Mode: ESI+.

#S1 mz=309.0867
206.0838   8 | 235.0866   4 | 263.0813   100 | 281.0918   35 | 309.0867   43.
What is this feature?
Fragments: 281.0918 C16H13N2O3+, 263.0813 C16H11N2O2+. Likely Flazin, O=C(O)c1cc2c([nH]c3ccccc32)c(-c2ccc(CO)o2)n1 (C17H12N2O4, [M+H]+). Confidence 0.76. Eluted at 3.4 min.
Structure candidates for C17H12N2O4 [M+H]+, most likely first: Flazin, O=C(O)c1cc2c([nH]c3ccccc32)c(-c2ccc(CO)o2)n1: 0.76; not listed: 0.24

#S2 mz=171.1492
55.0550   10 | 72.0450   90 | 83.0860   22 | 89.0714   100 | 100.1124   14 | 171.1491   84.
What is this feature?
Likely formula C9H18N2O ([M+H]+, ion C9H19N2O+). Confidence 0.90. Eluted at 3.7 min.
Structure candidates for C9H18N2O [M+H]+, most likely first: 3-Cyclohexyl-1,1-dimethylurea, CN(C)C(=O)NC1CCCCC1: 0.28; not listed: 0.72

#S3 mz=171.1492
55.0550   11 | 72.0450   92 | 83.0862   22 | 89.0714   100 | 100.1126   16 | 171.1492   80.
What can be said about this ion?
Likely formula C9H18N2O ([M+H]+, ion C9H19N2O+). Confidence 0.90. Eluted at 3.6 min.
Structure candidates for C9H18N2O [M+H]+, most likely first: 3-Cyclohexyl-1,1-dimethylurea, CN(C)C(=O)NC1CCCCC1: 0.28; not listed: 0.72

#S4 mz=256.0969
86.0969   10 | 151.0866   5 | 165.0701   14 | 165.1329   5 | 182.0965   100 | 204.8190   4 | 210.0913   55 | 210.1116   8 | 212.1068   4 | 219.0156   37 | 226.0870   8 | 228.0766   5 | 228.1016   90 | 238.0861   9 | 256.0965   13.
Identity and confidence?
Likely formula C15H13NO3 ([M+H]+, ion C15H14NO3+). Confidence 0.77. Eluted at 3.6 min.
Structure candidates for C15H13NO3 [M+H]+, most likely first: O=Cc1ccc2n1C(Cc1ccccc1)C(=O)OC2: 0.31; not listed: 0.69

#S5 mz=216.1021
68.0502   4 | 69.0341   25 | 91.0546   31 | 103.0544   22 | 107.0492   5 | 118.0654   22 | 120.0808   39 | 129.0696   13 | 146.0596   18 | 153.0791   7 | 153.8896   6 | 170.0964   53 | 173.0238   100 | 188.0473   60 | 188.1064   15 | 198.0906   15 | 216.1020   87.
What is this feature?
Best ion formula, uncertain: C13H14NO2+. Confidence 0.64. Eluted at 3.5 min.

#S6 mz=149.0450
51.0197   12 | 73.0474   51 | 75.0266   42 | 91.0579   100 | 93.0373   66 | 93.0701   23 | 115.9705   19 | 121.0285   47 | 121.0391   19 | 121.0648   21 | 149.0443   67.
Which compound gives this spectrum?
Best ion formula, uncertain: C5H9O5+. A better scan would help confirm this. Some main peaks are unassigned, so the spectrum may be mixed. Eluted at 3.5 min.

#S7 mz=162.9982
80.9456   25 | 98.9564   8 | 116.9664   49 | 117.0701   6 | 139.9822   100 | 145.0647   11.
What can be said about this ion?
Likely inorganic or metal-containing ion. Confidence 0.80. Eluted at 3.6 min.

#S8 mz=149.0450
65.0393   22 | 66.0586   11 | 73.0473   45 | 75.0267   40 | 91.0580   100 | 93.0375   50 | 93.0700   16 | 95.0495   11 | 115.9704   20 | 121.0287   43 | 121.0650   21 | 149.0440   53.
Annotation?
Fragments with one fitting formula: 95.0495 C6H7O+. Eluted at 3.4 min.

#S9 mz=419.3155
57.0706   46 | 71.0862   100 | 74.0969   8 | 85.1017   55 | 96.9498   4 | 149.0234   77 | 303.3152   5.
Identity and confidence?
Likely formula C26H42O4 ([M+H]+, ion C26H43O4+). Confidence 0.97. Eluted at 3.5 min.
Structure candidates for C26H42O4 [M+H]+, most likely first: Diisononyl phthalate, CC(C)CCCCCCOC(=O)c1ccccc1C(=O)OCCCCCCC(C)C: 0.30; Bis(3,5,5-trimethylhexyl) phthalate, CC(CCOC(=O)c1ccccc1C(=O)OCCC(C)CC(C)(C)C)CC(C)(C)C: 0.05; bis(2,4-dimethylheptyl) benzene-1,2-dicarboxylate, CCCC(C)CC(C)COC(=O)c1ccccc1C(=O)OCC(C)CC(C)CCC: 0.03; not listed: 0.62

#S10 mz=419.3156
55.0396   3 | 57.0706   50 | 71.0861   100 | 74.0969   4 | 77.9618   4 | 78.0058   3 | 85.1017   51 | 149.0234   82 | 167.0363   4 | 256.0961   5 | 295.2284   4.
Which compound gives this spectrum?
Likely formula C26H42O4 ([M+H]+, ion C26H43O4+). Confidence 0.97. Eluted at 3.6 min.
Structure candidates for C26H42O4 [M+H]+, most likely first: Diisononyl phthalate, CC(C)CCCCCCOC(=O)c1ccccc1C(=O)OCCCCCCC(C)C: 0.30; Bis(3,5,5-trimethylhexyl) phthalate, CC(CCOC(=O)c1ccccc1C(=O)OCCC(C)CC(C)(C)C)CC(C)(C)C: 0.05; bis(2,4-dimethylheptyl) benzene-1,2-dicarboxylate, CCCC(C)CC(C)COC(=O)c1ccccc1C(=O)OCC(C)CC(C)CCC: 0.03; not listed: 0.62

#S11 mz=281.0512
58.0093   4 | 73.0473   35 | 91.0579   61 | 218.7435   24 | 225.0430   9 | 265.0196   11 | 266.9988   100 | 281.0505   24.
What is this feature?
Likely siloxane background ion. Confidence 0.95. Eluted at 3.7 min.

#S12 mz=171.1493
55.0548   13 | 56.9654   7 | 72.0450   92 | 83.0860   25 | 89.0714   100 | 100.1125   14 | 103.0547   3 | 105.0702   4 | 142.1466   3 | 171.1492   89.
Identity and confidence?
Peaks explained: 100.1125 C6H14N+, 89.0714 C3H9N2O+, 83.0860 C6H11+, 72.0450 C3H6NO+, 55.0548 C4H7+. Likely formula C9H18N2O ([M+H]+, ion C9H19N2O+). Confidence 0.89. Eluted at 3.5 min.
Structure candidates for C9H18N2O [M+H]+, most likely first: 3-Cyclohexyl-1,1-dimethylurea, CN(C)C(=O)NC1CCCCC1: 0.28; not listed: 0.72

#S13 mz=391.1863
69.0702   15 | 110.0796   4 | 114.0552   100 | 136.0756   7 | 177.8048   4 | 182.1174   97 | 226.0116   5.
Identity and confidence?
Best ion formula, uncertain: C20H27N2O6+. Confidence 0.82. Eluted at 3.5 min.

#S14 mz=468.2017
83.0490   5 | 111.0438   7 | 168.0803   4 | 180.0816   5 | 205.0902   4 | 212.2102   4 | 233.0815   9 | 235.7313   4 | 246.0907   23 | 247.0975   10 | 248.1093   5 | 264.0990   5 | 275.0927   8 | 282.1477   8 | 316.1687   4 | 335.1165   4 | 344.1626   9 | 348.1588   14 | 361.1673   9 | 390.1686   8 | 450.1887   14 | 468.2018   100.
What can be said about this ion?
Best ion formula, uncertain: C26H30NO7+. Confidence 0.70. Eluted at 3.5 min.

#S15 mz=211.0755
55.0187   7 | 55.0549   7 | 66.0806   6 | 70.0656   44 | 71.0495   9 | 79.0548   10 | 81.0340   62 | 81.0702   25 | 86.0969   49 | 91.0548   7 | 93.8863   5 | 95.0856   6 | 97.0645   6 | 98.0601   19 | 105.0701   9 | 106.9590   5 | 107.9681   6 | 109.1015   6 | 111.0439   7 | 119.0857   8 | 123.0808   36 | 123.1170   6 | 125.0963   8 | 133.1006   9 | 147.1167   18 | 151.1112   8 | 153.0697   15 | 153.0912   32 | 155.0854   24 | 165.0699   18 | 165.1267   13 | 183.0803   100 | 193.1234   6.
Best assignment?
Mass differences fit CO to 183.0803, CH2O2 to 165.0699. Fragments with one fitting formula: 155.0854 C12H11+, 86.0969 C5H12N+, 79.0548 C6H7+, 71.0495 C4H7O+, 70.0656 C4H8N+. Often a marker: 86.0969 (leucine or isoleucine immonium), 70.0656 (proline immonium); isomers are possible. Eluted at 3.7 min.

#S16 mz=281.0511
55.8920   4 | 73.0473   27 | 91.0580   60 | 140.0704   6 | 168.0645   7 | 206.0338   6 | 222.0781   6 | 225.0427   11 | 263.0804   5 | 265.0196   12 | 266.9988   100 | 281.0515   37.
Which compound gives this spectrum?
Likely siloxane background ion. Confidence 0.95. Eluted at 3.5 min.

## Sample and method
Listed for the study as a whole: Botrytis cinerea, Bacillus subtilis
Mass spectrometer: Q Exactive HF
Method: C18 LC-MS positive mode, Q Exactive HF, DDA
Project: Botrytis-Bacillus - Interaction
